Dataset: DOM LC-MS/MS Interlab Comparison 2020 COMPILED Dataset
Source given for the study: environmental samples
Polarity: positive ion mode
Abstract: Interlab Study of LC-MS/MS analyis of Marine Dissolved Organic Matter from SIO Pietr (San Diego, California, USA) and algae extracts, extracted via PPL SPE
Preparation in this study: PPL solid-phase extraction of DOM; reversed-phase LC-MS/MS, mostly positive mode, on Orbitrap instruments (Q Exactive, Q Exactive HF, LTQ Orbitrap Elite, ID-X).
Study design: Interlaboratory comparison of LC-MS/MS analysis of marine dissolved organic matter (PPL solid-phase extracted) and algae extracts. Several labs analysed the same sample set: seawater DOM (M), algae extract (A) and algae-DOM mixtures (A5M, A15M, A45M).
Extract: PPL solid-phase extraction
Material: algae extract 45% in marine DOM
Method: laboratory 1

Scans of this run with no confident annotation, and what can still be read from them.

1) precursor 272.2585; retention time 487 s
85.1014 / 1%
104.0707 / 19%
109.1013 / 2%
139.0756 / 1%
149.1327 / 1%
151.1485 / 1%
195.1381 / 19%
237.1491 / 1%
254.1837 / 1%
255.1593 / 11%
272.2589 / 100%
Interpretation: Main product ions: 109.1013 C8H13+, 104.0707 C4H10NO2+. Ion formula C16H34NO2+; adduct and structure open.

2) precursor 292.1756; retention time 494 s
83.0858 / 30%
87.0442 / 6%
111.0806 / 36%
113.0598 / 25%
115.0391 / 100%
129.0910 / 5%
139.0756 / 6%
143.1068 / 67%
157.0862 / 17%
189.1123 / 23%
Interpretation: Main product ions: 189.1123 C9H17O4+, 143.1068 C8H15O2+, 115.0391 C5H7O3+, 113.0598 C6H9O2+, 111.0806 C7H11O+, 83.0858 C6H11+. C13H26NO6+; most likely C13H22O6 as [M+NH4]+. No structure assigned.

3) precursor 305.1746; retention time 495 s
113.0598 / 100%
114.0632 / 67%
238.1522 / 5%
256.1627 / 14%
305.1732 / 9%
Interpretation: Ion formula C18H25O4+; adduct and structure open. A better scan would help confirm this.
Structure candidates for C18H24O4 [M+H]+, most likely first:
- CC1CCC2C3=C1C(=O)OC3(O)C1(C)CC(=O)CC1CC2C: 13%
- not listed: 87%

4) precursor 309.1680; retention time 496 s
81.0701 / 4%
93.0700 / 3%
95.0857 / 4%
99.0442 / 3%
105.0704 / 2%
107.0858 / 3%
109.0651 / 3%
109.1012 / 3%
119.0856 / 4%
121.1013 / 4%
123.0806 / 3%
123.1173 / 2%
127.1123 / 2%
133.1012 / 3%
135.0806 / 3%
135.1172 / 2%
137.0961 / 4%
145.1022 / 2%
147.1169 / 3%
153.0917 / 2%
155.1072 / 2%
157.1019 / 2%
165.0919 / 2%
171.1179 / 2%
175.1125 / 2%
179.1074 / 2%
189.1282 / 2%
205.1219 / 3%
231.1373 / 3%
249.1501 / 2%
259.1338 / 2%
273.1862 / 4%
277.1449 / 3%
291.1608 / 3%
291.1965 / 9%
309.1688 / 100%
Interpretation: Best ion formula, uncertain: C15H26NaO5+. Another ion of the same compound would help confirm this.

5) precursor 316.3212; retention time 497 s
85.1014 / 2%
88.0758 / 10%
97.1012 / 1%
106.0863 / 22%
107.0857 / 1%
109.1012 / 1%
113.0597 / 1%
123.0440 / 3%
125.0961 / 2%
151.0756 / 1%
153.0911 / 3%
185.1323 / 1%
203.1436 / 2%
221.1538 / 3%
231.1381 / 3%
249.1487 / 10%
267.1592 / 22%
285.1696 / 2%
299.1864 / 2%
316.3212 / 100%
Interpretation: Fragments: 125.0961 C8H13O+, 109.1012 C8H13+, 107.0857 C8H11+, 97.1012 C7H13+, 85.1014 C6H13+. Ion formula C19H42NO2+; adduct and structure open.

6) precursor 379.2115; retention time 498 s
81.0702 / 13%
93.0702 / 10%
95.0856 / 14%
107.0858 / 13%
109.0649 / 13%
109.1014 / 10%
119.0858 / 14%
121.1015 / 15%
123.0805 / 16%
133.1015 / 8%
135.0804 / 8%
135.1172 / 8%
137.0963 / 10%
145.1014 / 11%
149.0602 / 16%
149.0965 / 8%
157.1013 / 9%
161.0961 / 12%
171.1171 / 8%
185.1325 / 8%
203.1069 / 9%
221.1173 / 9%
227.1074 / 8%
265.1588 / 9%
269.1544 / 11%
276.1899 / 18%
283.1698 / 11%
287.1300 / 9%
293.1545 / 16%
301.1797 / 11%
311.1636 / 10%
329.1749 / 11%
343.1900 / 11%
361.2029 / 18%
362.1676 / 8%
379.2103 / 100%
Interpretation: Precursor loses 2 H2O to 343.1900. Assigned ions: 293.1545 C20H21O2+, 149.0602 C9H9O2+, 123.0805 C8H11O+. Ion formula C21H31O6+; adduct and structure open.

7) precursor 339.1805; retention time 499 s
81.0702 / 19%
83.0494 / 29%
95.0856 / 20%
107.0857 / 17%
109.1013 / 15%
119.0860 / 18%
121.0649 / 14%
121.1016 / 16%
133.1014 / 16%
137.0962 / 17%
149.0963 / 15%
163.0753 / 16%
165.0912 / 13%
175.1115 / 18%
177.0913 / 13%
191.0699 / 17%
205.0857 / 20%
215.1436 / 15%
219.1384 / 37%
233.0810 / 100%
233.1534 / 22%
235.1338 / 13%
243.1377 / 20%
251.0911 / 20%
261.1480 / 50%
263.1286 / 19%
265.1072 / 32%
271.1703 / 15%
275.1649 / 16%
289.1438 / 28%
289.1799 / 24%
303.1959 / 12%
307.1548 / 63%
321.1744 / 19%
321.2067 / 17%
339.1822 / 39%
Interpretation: Precursor loses CH4O to 307.1548, CH2O2 + H2O to 275.1649. C18H27O6+; most likely C18H26O6 as [M+H]+. No structure assigned.

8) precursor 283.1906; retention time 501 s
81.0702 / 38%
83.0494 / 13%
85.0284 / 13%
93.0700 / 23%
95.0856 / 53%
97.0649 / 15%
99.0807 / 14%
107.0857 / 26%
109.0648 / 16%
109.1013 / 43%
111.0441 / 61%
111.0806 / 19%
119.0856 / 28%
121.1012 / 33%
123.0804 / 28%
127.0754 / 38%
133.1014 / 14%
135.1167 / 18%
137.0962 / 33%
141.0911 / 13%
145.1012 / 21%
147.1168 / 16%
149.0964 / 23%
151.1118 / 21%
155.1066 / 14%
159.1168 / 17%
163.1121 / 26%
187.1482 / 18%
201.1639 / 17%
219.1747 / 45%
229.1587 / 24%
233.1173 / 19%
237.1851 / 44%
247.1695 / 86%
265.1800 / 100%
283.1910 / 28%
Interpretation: Precursor loses H2O to 265.1800, 2 H2O to 247.1695, CH2O2 to 237.1851, CH2O2 + H2O to 219.1747. Best ion formula, uncertain: C16H27O4+. A better scan would help confirm this.

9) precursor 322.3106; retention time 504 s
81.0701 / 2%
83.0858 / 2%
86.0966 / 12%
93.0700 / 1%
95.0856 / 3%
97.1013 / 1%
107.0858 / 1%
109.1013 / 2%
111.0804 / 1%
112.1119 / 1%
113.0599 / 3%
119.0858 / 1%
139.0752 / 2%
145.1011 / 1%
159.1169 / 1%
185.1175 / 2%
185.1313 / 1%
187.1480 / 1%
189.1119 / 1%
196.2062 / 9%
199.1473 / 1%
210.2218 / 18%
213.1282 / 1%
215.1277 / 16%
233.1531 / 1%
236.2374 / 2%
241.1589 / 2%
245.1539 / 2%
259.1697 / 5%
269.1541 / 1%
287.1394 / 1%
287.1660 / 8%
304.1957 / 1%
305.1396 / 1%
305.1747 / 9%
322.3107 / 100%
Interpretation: Best ion formula, uncertain: C21H40NO+. A better scan would help confirm this.

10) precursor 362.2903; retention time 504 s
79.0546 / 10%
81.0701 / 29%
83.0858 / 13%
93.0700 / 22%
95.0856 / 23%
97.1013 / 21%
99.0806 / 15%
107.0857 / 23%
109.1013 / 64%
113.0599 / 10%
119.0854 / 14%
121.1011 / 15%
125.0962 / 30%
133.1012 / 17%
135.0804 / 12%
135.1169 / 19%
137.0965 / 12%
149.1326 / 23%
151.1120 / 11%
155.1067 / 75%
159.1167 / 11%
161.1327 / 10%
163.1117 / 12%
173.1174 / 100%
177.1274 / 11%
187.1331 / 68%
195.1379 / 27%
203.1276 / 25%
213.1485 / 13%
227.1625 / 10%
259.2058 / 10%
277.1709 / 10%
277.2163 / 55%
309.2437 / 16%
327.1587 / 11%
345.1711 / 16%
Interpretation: Main product ions: 187.1331 C10H19O3+, 173.1174 C9H17O3+, 155.1067 C9H15O2+, 109.1013 C8H13+. C19H40NO5+; most likely C19H36O5 as [M+NH4]+. No structure assigned. Likely class: Fatty Acyls.

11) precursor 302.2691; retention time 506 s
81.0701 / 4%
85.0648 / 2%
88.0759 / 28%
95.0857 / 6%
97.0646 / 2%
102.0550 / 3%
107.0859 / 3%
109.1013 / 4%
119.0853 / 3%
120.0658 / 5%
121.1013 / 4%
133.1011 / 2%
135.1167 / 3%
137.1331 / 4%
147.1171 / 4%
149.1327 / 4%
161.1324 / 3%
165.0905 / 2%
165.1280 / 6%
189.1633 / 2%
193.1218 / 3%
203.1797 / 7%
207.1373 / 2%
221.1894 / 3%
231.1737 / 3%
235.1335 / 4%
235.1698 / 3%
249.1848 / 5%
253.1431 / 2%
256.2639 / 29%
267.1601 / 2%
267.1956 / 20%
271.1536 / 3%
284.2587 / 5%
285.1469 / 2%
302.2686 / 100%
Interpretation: Precursor loses H2O to 284.2587, CH2O2 to 256.2639. Fragments: 256.2639 C16H34NO+, 88.0759 C4H10NO+. C17H36NO3+; most likely C17H35NO3 as [M+H]+. No structure assigned.
Structure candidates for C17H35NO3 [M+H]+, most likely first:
- CCCCCCCCCCCCCNC(C(=O)O)C(C)O: 18%
- not listed: 82%

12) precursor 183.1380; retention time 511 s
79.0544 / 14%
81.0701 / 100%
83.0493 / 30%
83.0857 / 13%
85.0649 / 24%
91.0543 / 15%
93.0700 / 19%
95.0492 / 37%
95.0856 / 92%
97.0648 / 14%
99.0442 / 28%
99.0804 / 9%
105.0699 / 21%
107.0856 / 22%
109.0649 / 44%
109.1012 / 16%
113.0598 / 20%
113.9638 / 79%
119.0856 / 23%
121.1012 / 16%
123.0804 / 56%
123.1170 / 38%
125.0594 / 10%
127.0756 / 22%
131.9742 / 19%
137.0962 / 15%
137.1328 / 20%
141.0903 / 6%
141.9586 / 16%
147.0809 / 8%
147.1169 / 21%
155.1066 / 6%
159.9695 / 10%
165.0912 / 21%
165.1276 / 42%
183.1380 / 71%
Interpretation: Precursor loses H2O to 165.1276, 2 H2O to 147.1169, C4H8 to 127.0756, C2H4O2 to 123.1170. Peaks explained: 123.0804 C8H11O+, 109.0649 C7H9O+, 95.0856 C7H11+, 81.0701 C6H9+. C11H19O2+; most likely C11H18O2 as [M+H]+. No structure assigned.

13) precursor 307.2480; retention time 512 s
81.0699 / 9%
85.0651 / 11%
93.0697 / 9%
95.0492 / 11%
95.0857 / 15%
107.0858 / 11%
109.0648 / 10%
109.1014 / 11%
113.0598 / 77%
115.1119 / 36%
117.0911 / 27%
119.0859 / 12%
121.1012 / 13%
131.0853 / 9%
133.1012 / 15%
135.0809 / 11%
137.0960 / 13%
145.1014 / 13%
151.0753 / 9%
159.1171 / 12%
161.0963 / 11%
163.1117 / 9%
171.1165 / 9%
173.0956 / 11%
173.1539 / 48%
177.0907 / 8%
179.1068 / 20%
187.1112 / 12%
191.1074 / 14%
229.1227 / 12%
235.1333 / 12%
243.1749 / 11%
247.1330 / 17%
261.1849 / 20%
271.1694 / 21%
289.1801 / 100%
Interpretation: C16H35O5+; most likely C16H34O5 as [M+H]+. No structure assigned. A better scan would help confirm this.
Structure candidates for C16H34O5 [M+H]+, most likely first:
- CCCCOCC(C)OCC(C)OCC(C)OCC(C)O: 8%
- 2-[2-[2-(2-butoxypropoxy)propoxy]propoxy]propan-1-ol, CCCCOC(C)COC(C)COC(C)COC(C)CO: 3%
- not listed: 89%

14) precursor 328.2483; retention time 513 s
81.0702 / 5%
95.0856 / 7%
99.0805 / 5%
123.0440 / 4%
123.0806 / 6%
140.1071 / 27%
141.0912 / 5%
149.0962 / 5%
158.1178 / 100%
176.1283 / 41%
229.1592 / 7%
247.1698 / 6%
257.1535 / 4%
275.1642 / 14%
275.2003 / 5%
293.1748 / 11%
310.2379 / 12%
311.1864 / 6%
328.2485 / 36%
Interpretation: Precursor loses H2O to 310.2379. Fragments: 310.2379 C18H32NO3+, 229.1592 C16H21O+, 176.1283 C8H18NO3+, 158.1178 C8H16NO2+, 140.1071 C8H14NO+, 95.0856 C7H11+. Likely CC(C)CC1NC(=O)CCCCCCCC(C)OC(=O)CC1O or a close isomer (C18H33NO4, [M+H]+).

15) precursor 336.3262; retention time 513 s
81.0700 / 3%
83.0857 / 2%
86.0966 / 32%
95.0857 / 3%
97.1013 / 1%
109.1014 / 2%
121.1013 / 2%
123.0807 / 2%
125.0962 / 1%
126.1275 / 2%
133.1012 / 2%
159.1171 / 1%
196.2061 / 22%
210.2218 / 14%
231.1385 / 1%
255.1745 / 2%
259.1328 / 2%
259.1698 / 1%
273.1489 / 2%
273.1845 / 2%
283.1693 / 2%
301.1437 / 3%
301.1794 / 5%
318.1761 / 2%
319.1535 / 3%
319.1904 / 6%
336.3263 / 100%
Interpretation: C22H42NO+; most likely C22H41NO as [M+H]+. No structure assigned.
